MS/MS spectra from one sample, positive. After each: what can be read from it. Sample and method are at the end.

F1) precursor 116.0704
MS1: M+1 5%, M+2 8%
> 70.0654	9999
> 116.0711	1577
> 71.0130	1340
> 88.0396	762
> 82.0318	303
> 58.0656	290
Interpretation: [M+H]+ of C5H9NO2; best candidate, uncertain: Proline, O=C(O)C1CCCN1. Class: Carboxylic acids and derivatives. Eluted at 21.2 min. CE 53.
Annotated peaks: m/z 116.0711 precursor; m/z 88.0396 C3H6NO2+; m/z 71.0130 C3H3O2+; m/z 70.0654 C4H8N+
Structure candidates for C5H9NO2 [M+H]+, most likely first: Proline, O=C(O)C1CCCN1, p=59%; other, p=41%

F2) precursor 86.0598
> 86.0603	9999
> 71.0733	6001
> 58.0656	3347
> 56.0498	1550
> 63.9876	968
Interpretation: Likely formula C4H7NO ([M+H]+, ion C4H8NO+). The spectrum may be mixed. Eluted at 21.1 min. CE 53.

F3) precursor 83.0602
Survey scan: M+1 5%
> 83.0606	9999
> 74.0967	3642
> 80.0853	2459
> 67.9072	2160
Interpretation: Ion formula probably C4H7N2+. Eluted at 21.2 min. CE 53.

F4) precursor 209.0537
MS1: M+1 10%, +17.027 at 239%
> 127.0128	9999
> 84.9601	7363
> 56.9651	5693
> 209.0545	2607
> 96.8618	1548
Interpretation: Composition C12H12ClO+; not identified further. What was isolated is the M+2 isotope of that ion. Eluted at 21.2 min. CE 53.

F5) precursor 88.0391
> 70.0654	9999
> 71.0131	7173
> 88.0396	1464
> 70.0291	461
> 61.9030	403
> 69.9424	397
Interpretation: Composition C3H6NO2+; not identified further. This scan alone may not settle the call. The spectrum may be mixed. Eluted at 21.1 min. CE 53.

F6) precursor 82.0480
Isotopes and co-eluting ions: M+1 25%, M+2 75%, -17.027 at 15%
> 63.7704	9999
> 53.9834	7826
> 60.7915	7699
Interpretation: Composition C4H5N2+; not identified further. What was isolated is the M+1 isotope of that ion. Eluted at 21.2 min. CE 53.

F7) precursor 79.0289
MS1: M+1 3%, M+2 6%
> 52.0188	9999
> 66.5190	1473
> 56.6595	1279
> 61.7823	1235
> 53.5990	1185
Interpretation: Composition C4H3N2+; not identified further. This scan alone may not settle the call. Eluted at 21.1 min. CE 53.
Annotated peaks: m/z 52.0188 C3H2N+

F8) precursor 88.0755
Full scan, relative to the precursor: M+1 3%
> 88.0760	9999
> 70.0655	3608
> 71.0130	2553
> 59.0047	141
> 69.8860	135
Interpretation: Likely formula C4H9NO ([M+H]+, ion C4H10NO+). Eluted at 21.2 min. CE 53.
Annotated peaks: m/z 88.0760 precursor; m/z 70.0655 C4H8N+
Structure candidates for C4H9NO [M+H]+, most likely first: 2-(1-Aziridinyl)ethanol, OCCN1CC1, p=26%; 2-aminobut-3-en-2-ol, C=CC(C)(N)O, p=6%; 3-aminobut-3-en-2-ol, C=C(N)C(C)O, p=5%; other, p=63%

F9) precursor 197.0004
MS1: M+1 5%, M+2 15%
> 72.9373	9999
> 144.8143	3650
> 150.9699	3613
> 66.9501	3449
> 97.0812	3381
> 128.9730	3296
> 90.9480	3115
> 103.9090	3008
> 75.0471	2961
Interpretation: Reads as inorganic or metal-containing ion. Eluted at 21.2 min. CE 53.

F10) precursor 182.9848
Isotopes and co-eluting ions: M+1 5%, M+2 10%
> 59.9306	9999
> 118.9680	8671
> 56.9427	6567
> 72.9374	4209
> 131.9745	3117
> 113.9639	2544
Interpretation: Reads as inorganic or metal-containing ion. Eluted at 21.1 min. CE 53.

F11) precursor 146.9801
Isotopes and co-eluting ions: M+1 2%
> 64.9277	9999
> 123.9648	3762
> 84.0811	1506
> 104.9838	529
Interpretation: Reads as inorganic or metal-containing ion. Eluted at 21.3 min. CE 53.

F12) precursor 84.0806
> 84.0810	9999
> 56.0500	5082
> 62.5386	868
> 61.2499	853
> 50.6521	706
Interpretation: Likely formula C5H9N ([M+H]+, ion C5H10N+). This scan alone may not settle the call. The spectrum may be mixed. Eluted at 21.2 min. CE 53.
Annotated peaks: m/z 84.0810 precursor; m/z 56.0500 C3H6N+
Structure candidates for C5H9N [M+H]+, most likely first: Pentanenitrile, CCCCC#N, p=29%; 2-Methylbutyronitrile, CCC(C)C#N, p=5%; other, p=66%

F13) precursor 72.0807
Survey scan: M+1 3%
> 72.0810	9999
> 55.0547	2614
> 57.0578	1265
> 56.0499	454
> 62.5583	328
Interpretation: Likely formula C4H9N ([M+H]+, ion C4H10N+). Eluted at 21.1 min. CE 53.
Annotated peaks: m/z 72.0810 precursor; m/z 56.0499 C3H6N+; m/z 55.0547 C4H7+

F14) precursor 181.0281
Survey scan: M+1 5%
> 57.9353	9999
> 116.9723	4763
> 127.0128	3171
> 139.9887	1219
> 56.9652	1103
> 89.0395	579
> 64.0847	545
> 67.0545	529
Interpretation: Reads as inorganic or metal-containing ion. Eluted at 21.3 min. CE 53.

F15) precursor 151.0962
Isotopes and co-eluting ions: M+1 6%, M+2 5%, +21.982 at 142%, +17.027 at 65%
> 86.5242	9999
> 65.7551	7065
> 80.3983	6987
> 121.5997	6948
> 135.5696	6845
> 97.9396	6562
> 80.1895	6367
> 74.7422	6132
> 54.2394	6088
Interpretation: Ion formula probably C6H15O4+. This scan alone may not settle the call. Much of the strong signal is not assigned to this ion. Eluted at 21.2 min. CE 53.

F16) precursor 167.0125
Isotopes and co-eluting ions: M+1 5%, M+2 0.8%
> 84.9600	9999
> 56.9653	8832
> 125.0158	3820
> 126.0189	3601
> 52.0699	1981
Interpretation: Likely calcium adduct ion: CaC5H7N2O2+. Eluted at 21.2 min. CE 53.

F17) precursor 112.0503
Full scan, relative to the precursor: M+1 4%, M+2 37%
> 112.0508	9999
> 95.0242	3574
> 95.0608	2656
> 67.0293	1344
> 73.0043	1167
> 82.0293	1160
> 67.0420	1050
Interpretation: Likely formula C4H5N3O ([M+H]+, ion C4H6N3O+). Eluted at 21.1 min. CE 53.

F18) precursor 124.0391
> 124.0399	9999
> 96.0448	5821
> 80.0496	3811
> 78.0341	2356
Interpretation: Likely formula C6H5NO2 ([M+H]+, ion C6H6NO2+). The spectrum may be mixed. Eluted at 21.1 min. CE 53.
Annotated peaks: m/z 124.0399 precursor; m/z 96.0448 C5H6NO+; m/z 80.0496 C5H6N+; m/z 78.0341 C5H4N+
Structure candidates for C6H5NO2 [M+H]+, most likely first: nicotinic acid, O=C(O)c1cccnc1, p=48%; Isonicotinic acid, O=C(O)c1ccncc1, p=12%; Picolinic acid, O=C(O)c1ccccn1, p=8%; other, p=32%

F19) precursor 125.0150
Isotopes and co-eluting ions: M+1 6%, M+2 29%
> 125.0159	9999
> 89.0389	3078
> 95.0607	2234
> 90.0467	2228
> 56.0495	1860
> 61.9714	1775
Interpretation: Ion formula probably C7H6Cl+. Eluted at 21.1 min. CE 53.

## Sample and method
Sample origin: Rattus norvegicus
Instrument: Thermo Q Exactive Orbitrap
Run details: material: serum; dose: 15 mg/kg/day; health: control (group housed); treatment: fluoxetine; time: 3 weeks treatment; group: Control
Project: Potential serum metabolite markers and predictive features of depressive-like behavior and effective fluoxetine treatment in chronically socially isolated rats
